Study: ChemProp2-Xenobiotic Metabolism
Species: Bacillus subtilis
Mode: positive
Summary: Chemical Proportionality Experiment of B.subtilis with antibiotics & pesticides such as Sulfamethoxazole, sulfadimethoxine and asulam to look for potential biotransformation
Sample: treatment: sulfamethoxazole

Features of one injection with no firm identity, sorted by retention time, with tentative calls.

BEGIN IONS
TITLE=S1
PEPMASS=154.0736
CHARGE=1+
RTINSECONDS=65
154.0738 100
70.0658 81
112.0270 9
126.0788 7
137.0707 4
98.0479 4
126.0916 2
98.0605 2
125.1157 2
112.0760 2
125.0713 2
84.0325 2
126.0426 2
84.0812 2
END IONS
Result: Precursor loses C3H6 to 112.0270. Small ions: 137.0707 C7H9N2O+.

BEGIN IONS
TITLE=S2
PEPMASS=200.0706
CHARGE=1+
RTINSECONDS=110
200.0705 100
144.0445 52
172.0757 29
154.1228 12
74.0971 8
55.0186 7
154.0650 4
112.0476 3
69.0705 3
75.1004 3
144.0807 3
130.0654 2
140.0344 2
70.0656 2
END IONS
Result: Fragment formulas: 172.0757 C11H10NO+, 144.0445 C9H6NO+. Tentatively 4-(1H-indol-3-yl)-4-oxobutanoic acid, O=C(O)CCC(=O)c1c[nH]c2ccccc12 (C12H11NO3, [M+H-H2O]+). Confidence 0.52.
Possible structures for C12H11NO3 [M+H-H2O]+ (probability): 0.52 4-(1H-indol-3-yl)-4-oxobutanoic acid, O=C(O)CCC(=O)c1c[nH]c2ccccc12; 0.48 none of these

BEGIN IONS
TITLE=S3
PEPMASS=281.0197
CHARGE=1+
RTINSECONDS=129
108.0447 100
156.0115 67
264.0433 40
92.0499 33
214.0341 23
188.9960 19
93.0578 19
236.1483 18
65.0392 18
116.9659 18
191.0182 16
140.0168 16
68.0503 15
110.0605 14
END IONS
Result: Small ions: 65.0392 C5H5+.

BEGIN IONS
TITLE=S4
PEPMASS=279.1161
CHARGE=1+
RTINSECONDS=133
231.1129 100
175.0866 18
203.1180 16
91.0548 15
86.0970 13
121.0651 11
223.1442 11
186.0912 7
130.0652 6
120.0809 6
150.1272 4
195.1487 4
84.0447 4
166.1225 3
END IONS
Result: Fragment formulas: 231.1129 C13H15N2O2+, 203.1180 C12H15N2O+, 175.0866 C10H11N2O+. Ion C14H19N2O2S+, likely [M+H]+ of C14H18N2O2S; structure open. Confidence 0.89.
Possible structures for C14H18N2O2S [M+H]+ (probability): 0.11 3-benzyl-6-(2-methylsulfanylethyl)piperazine-2,5-dione, CSCCC1NC(=O)C(Cc2ccccc2)NC1=O (in silico); 0.89 none of these

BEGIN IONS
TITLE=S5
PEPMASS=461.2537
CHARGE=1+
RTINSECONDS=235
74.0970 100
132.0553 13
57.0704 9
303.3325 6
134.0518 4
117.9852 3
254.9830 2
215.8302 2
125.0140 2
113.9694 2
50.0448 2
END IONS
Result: Small ions: 74.0970 C4H12N+, 57.0704 C4H9+.

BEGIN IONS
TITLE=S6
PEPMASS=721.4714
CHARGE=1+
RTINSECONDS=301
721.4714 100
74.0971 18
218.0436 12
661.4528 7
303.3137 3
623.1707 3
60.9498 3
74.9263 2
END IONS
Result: Ion formula probably C35H70NaO13+. This ion alone may not settle the call.

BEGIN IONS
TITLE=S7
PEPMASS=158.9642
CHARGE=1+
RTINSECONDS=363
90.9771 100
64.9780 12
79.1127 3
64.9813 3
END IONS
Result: Reads as inorganic or metal-containing ion. Confidence 0.65.
